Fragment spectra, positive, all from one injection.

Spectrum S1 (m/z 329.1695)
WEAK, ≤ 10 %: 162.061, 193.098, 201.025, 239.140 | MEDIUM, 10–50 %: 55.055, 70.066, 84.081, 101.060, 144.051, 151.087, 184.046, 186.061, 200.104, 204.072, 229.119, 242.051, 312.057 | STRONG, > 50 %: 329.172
Ion formula probably C14H22N6NaO2+. Another ion of the same compound would help confirm this. Confidence 0.68. It comes off at 0.3 min.

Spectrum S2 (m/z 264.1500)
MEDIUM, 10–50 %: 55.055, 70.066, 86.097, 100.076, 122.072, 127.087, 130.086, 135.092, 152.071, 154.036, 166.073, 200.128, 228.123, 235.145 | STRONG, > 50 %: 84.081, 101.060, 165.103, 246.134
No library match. No confident formula. Low-mass fragments fit 86.097 C5H12N+, 84.081 C5H10N+, 70.066 C4H8N+, 55.055 C4H7+. It comes off at 0.3 min.

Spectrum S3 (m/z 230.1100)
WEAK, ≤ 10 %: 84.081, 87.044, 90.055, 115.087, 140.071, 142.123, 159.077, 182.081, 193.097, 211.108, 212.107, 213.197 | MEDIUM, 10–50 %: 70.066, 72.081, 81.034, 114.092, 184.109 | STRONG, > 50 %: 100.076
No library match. No confident formula. Low-mass fragments fit 115.087 C5H11N2O+, 90.055 C3H8NO2+, 87.044 C4H7O2+, 72.081 C4H10N+, 70.066 C4H8N+. It comes off at 0.4 min.

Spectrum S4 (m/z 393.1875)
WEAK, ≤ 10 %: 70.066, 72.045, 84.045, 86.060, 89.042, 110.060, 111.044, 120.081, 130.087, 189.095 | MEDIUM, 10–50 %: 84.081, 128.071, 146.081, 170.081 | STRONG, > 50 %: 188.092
Fragment formulas: 188.092 C8H14NO4+, 170.081 C8H12NO3+, 146.081 C6H12NO3+, 128.071 C6H10NO2+. C16H29N2O9+; most likely C16H28N2O9 as [M+H]+. No structure assigned. Class: Organooxygen compounds. Confidence 0.80. It comes off at 0.4 min.
Ranked candidates for C16H28N2O9 [M+H]+: CC(=O)NC1C(O)C(C)OC(OC2C(O)C(C)OC(O)C2NC(C)=O)C1O (in silico), p=11%; alpha-FucpNAc-(1->3)-FucpNAc, CC(=O)NC1C(OC2C(O)C(C)OC(O)C2NC(C)=O)OC(C)C(O)C1O, p=3%; something else, p=86%

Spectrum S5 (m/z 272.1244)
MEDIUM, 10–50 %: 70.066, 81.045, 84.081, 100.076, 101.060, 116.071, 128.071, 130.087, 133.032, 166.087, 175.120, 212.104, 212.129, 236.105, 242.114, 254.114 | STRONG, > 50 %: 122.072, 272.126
Main product ions: 122.072 C6H8N3+, 84.081 C5H10N+, 70.066 C4H8N+. C11H18N3O5+; most likely C11H17N3O5 as [M+H]+. No structure assigned. Confidence 0.78. It comes off at 0.4 min.

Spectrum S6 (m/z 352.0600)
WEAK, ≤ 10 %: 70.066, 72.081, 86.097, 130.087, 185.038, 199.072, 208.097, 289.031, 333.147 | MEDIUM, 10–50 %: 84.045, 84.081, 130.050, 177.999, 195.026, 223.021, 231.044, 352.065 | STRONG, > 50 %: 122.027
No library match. Tentative formulas, best first: C14H14N3O6S+, score 0.74. If right, neutral C14H13N3O6S, [M+H]+. Under C14H14N3O6S+: fragment formulas: 231.044 C8H11N2O4S+, 199.072 C8H11N2O4+, 195.026 C13H7S+, 130.050 C5H8NO3+, 122.027 C3H8NO2S+, 84.045 C4H6NO+. It comes off at 0.5 min.

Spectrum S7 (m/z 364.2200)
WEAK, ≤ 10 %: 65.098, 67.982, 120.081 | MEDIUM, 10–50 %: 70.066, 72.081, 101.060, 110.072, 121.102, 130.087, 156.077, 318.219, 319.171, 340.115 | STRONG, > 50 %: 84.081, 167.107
Ion formula probably C19H30N3O4+. Confidence 0.82. It comes off at 0.6 min.

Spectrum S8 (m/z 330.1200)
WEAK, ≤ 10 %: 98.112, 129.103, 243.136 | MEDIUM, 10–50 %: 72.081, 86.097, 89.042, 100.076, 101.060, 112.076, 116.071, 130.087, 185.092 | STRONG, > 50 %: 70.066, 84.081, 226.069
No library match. Tentative formulas, best first: C15H16N5O4+, score 0.58; C14H20NO8+, score 0.13. If right, neutral C15H15N5O4, [M+H]+. Under C15H16N5O4+: main product ions: 116.071 C5H10NO2+, 100.076 C5H10NO+, 84.081 C5H10N+, 70.066 C4H8N+. It comes off at 0.7 min.

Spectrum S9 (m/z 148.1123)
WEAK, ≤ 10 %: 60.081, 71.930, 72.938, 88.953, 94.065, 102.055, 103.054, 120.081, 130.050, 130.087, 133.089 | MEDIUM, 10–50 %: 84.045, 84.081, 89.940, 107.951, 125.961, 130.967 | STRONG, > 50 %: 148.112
Ion formula probably C10H14N+. The call may need more than this one scan. It comes off at 0.7 min.

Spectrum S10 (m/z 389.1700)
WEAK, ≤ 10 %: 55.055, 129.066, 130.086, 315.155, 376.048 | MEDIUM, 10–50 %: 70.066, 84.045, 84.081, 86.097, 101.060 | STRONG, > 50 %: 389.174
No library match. Tentative formulas, best first: C20H25N2O6+, score 0.56. If right, neutral C20H24N2O6, [M+H]+. Low-mass fragments fit 129.066 C5H9N2O2+, 101.060 C5H9O2+, 86.097 C5H12N+, 84.081 C5H10N+, 84.045 C4H6NO+, 70.066 C4H8N+, 55.055 C4H7+. It comes off at 0.7 min.

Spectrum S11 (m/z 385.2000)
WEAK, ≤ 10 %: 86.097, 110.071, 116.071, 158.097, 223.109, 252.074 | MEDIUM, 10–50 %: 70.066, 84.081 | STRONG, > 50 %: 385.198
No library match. No confident formula. Low-mass fragments fit 158.097 C11H12N+, 116.071 C5H10NO2+, 110.071 C5H8N3+, 86.097 C5H12N+, 84.081 C5H10N+, 70.066 C4H8N+. It comes off at 0.7 min.

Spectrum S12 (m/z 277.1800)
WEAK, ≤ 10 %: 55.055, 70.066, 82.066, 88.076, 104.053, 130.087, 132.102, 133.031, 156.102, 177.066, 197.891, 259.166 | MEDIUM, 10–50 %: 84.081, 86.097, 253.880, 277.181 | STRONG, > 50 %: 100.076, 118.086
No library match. No confident formula. Low-mass fragments fit 86.097 C5H12N+, 84.081 C5H10N+. It comes off at 0.7 min.

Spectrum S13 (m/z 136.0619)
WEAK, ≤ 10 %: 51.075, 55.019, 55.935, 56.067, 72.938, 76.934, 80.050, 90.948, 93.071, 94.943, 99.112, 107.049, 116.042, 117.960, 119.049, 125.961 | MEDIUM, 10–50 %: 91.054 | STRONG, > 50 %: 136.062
Ion formula probably C5H6N5+. It comes off at 0.8 min.

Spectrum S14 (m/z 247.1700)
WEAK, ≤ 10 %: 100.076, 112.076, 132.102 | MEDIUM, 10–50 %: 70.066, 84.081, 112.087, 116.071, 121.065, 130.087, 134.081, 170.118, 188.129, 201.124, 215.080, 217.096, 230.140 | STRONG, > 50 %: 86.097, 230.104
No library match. No confident formula. Low-mass fragments fit 121.065 C8H9O+, 86.097 C5H12N+, 84.081 C5H10N+, 70.066 C4H8N+. It comes off at 0.8 min.

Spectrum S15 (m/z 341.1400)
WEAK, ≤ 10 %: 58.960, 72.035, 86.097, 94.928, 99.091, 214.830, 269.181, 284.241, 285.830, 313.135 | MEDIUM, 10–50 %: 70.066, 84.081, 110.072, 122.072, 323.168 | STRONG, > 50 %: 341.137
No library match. Tentative formulas, best first: C21H17N4O+, score 0.23. Low-mass fragments fit 99.091 C5H11N2+, 86.097 C5H12N+, 84.081 C5H10N+, 70.066 C4H8N+. It comes off at 0.8 min.

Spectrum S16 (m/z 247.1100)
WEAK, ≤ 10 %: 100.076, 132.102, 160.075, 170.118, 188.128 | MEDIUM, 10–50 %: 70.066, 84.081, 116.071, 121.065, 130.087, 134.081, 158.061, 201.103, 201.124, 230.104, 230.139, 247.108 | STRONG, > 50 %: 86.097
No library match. No confident formula. Low-mass fragments fit 170.118 C9H16NO2+, 134.081 C5H12NO3+, 132.102 C6H14NO2+, 116.071 C5H10NO2+, 86.097 C5H12N+, 84.081 C5H10N+, 70.066 C4H8N+. It comes off at 0.8 min.

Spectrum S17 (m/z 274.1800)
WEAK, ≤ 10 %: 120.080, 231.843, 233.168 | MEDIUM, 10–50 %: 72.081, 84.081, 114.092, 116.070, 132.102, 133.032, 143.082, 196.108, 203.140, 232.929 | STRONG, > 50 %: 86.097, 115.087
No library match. No confident formula. Low-mass fragments fit 132.102 C6H14NO2+, 120.080 C8H10N+, 116.070 C5H10NO2+, 114.092 C6H12NO+, 86.097 C5H12N+, 84.081 C5H10N+, 72.081 C4H10N+. It comes off at 0.9 min.

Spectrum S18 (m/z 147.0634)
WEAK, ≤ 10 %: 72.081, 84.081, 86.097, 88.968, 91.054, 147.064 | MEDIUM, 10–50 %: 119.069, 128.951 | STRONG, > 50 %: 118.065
Composition C9H8NO+; not identified further. Class: Indoles and derivatives. The selected precursor is its M+1 isotope peak. Confidence 0.98. It comes off at 0.9 min.

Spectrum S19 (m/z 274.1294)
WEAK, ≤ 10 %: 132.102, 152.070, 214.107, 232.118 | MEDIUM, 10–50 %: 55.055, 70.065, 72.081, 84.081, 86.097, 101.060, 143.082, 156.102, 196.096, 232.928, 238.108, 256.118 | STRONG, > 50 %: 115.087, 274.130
Ion formula probably C12H20NO6+. Confidence 0.81. It comes off at 1.0 min.

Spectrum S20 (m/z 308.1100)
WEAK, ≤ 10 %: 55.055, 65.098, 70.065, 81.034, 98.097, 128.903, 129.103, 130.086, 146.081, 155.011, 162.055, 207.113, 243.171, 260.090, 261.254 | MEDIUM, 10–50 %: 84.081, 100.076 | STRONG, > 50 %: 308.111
Ion formula probably C13H19NNaO6+. Another ion of the same compound would help confirm this. Confidence 0.60. It comes off at 1.0 min.

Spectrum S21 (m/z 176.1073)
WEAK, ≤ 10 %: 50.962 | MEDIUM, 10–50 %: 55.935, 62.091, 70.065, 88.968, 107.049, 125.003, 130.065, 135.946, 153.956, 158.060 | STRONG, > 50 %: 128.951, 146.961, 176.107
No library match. No confident formula. Losses from the precursor: C2H6O to 130.065. Low-mass fragments fit 130.065 C9H8N+, 70.065 C4H8N+. It comes off at 1.0 min.

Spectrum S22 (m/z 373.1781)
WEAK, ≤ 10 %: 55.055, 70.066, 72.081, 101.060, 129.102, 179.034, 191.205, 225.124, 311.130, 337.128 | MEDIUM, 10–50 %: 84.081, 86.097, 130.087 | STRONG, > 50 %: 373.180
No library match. Tentative formulas, best first: C17H29N2O5S+, score 0.15. Low-mass fragments fit 130.087 C6H12NO2+, 101.060 C5H9O2+, 86.097 C5H12N+, 84.081 C5H10N+, 72.081 C4H10N+, 70.066 C4H8N+, 55.055 C4H7+. It comes off at 1.0 min.

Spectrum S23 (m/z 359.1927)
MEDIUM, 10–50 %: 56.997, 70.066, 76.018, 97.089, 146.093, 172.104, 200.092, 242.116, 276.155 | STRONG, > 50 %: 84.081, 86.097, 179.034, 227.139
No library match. No confident formula. Low-mass fragments fit 86.097 C5H12N+, 84.081 C5H10N+, 70.066 C4H8N+, 56.997 C2HO2+. It comes off at 1.1 min.

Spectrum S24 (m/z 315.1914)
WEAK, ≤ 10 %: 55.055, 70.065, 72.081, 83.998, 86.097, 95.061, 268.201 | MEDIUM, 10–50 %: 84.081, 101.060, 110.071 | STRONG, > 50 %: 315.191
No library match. No confident formula. Low-mass fragments fit 95.061 C5H7N2+, 86.097 C5H12N+, 84.081 C5H10N+, 72.081 C4H10N+, 70.065 C4H8N+, 55.055 C4H7+. It comes off at 1.1 min.

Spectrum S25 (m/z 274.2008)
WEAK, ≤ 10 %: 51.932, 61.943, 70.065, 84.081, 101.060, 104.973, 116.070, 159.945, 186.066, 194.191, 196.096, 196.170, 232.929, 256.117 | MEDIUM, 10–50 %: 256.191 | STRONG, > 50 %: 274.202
Ion formula probably C14H28NO4+. Confidence 0.70. It comes off at 1.1 min.

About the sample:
Sample origin: Rattus norvegicus
Mass spectrometer: Q Exactive
Preparation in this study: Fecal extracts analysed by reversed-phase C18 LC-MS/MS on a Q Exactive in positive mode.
Treatment: control diet
Material: feces
Dataset: ONR Primary - Rat - fecal
